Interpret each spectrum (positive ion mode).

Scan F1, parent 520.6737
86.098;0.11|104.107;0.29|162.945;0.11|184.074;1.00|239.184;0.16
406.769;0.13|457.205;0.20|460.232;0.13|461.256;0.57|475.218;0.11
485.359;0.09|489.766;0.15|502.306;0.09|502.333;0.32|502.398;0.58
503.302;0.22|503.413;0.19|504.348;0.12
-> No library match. No formula scored well. Low-mass fragments fit 104.107 C5H14NO+, 86.098 C5H12N+. Possible markers: 104.107 (choline). tR 112 s.

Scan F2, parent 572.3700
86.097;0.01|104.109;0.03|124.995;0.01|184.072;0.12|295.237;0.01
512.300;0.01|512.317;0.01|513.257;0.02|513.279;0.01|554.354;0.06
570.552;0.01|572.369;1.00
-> Composition C30H55NO7P+; not identified further. A better scan would help confirm this. tR 113 s.

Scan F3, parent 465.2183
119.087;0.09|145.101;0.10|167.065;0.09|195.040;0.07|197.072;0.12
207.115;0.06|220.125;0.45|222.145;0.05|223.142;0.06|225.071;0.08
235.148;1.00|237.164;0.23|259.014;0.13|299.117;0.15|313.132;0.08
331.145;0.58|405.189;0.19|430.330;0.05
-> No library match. No formula scored well. Low-mass fragments fit 145.101 C11H13+, 119.087 C9H11+. tR 114 s.

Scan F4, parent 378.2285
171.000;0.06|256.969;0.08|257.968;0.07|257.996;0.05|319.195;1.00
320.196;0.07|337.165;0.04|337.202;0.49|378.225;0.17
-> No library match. No formula scored well. tR 117 s.

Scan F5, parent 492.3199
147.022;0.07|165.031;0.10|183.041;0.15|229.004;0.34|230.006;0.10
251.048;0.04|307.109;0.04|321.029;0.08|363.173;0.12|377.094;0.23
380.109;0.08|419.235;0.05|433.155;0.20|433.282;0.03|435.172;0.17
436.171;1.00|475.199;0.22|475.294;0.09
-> Best ion formula, uncertain: C28H47NO4P+. A better scan would help confirm this. Much of the strong signal is not assigned to this ion. tR 117 s.

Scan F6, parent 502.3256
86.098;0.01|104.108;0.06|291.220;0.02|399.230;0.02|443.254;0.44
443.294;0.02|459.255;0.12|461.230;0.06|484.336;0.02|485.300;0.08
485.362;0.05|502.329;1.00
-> Assigned ions: 485.300 C24H47NaO6P+, 443.254 C21H41NaO6P+, 399.230 C19H37NaO5P+, 104.108 C5H14NO+. Probably LPC O-16:1, C24H50NO6P, as [M+Na]+. tR 117 s.

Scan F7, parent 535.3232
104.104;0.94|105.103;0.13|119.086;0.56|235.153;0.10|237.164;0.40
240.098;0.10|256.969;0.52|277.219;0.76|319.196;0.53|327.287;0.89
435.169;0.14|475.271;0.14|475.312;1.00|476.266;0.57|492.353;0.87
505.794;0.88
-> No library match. No formula scored well. Low-mass fragments fit 119.086 C9H11+, 105.103 C4H13N2O+. tR 118 s.

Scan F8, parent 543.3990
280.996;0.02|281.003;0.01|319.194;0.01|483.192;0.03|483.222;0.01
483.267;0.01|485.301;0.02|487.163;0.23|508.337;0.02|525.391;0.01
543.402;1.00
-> Best ion formula, uncertain: C32H56NaO5+. Another ion of the same compound would help confirm this. tR 118 s.

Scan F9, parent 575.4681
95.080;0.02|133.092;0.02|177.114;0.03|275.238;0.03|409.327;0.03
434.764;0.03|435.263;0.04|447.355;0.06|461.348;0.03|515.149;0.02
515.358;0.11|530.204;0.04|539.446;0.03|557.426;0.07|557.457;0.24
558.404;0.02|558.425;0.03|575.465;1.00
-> Best ion formula, uncertain: C36H63O5+. A better scan would help confirm this. tR 118 s.

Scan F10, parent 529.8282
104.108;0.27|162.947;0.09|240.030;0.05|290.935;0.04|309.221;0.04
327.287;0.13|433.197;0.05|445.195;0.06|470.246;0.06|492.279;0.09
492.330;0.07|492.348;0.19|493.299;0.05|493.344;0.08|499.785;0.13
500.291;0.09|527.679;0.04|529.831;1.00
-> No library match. No formula scored well. Low-mass fragments fit 104.108 C5H14NO+. Possible markers: 104.108 (choline). tR 120 s.

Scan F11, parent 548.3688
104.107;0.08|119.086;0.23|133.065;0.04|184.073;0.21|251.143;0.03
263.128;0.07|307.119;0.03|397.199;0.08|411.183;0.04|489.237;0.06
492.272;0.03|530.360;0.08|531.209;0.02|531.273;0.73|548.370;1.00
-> Fragments: 184.073 C5H15NO4P+, 119.086 C9H11+. Composition C28H55NO7P+; not identified further. tR 121 s.

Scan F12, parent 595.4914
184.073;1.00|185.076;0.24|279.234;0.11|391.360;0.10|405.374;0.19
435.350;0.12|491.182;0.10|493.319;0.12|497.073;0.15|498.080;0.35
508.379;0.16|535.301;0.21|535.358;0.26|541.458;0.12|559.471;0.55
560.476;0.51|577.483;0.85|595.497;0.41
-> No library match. No formula scored well. Neutral losses: H2O to 577.483, 2 H2O to 559.471. tR 126 s.

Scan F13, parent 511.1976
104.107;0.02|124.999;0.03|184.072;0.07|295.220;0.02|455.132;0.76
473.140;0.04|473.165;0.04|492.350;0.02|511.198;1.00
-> Best ion formula, uncertain: C23H38NaO7P2+. Another ion of the same compound would help confirm this. tR 129 s.

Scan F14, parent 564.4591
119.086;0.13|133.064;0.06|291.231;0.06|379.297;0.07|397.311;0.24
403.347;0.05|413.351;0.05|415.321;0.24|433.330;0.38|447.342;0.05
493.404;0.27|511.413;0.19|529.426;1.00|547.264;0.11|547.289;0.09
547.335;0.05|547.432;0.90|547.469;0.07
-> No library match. No formula scored well. Neutral losses: H2O + NH3 to 529.426. Low-mass fragments fit 119.086 C9H11+. tR 130 s.

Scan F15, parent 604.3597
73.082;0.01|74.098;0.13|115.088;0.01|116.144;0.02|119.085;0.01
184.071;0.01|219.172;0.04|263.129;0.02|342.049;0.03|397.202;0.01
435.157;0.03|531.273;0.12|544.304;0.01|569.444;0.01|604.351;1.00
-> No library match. No formula scored well. Low-mass fragments fit 119.085 C9H11+, 116.144 C7H18N+, 115.088 C5H11N2O+. tR 130 s.

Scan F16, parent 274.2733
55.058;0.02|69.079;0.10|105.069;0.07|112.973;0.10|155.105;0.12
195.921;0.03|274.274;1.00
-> Best ion formula, uncertain: C16H36NO2+. tR 134 s.

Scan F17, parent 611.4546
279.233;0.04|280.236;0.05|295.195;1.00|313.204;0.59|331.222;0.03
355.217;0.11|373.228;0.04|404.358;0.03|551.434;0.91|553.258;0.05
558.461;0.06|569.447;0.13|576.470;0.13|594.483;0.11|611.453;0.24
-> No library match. No formula scored well. Neutral losses: C2H2O to 569.447, C2H4O2 to 551.434. tR 136 s.

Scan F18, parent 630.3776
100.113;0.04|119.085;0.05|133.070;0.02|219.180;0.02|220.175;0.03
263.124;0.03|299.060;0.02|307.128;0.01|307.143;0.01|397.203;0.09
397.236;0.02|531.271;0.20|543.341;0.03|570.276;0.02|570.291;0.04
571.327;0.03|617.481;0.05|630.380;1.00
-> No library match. No formula scored well. Low-mass fragments fit 119.085 C9H11+, 100.113 C6H14N+. tR 136 s.

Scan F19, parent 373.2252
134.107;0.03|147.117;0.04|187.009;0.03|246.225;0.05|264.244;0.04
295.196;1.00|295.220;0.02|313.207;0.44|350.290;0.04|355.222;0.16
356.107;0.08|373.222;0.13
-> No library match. Ranked ion formulas (unconfirmed): C17H33N4O3S+ 0.29. Neutral losses: C2H4O2 to 313.207. tR 137 s.

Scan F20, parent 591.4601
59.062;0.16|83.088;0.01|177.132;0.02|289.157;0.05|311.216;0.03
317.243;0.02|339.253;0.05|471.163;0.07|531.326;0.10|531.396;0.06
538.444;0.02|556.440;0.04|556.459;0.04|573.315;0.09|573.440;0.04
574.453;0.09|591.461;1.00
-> Best ion formula, uncertain: C34H64NaO6+. Another ion of the same compound would help confirm this. tR 141 s.

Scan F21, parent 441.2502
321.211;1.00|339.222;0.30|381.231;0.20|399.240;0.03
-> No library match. Ranked ion formulas (unconfirmed): C20H41O8S+ 0.11. Neutral losses: C2H4O2 to 381.231. tR 150 s.

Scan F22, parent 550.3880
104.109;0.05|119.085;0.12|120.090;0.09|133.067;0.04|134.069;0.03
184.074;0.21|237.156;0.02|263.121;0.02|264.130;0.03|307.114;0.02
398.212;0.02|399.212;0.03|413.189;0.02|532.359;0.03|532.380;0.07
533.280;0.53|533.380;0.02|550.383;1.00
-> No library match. No formula scored well. Neutral losses: H2O to 532.380. Low-mass fragments fit 119.085 C9H11+. tR 155 s.

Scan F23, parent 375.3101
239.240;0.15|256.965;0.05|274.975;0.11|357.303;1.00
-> C21H43O5+; most likely C21H42O5 as [M+H]+. No structure assigned. A better scan would help confirm this. tR 157 s.
Candidates for C21H42O5 [M+H]+, with the chance of each: [3-hydroxy-2,2-bis(hydroxymethyl)propyl] hexadecanoate, CCCCCCCCCCCCCCCC(=O)OCC(CO)(CO)CO: 16%; not listed: 84%

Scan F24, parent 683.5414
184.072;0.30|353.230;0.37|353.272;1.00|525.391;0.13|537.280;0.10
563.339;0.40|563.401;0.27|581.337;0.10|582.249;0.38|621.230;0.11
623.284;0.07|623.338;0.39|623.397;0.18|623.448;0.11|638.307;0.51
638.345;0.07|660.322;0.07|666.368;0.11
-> Composition C38H76NaO8+; not identified further. A better scan would help confirm this. tR 172 s.

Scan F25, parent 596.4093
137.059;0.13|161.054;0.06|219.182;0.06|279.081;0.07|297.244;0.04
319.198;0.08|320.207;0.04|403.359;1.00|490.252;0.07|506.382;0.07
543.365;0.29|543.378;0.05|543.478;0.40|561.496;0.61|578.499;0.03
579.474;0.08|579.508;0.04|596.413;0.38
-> C33H58NO8+; most likely C33H54O8 as [M+NH4]+. No structure assigned. tR 173 s.

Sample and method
Species: Homo sapiens
Time: visit 1
Clinical group: metabolic syndrome
Material: plasma
Dataset: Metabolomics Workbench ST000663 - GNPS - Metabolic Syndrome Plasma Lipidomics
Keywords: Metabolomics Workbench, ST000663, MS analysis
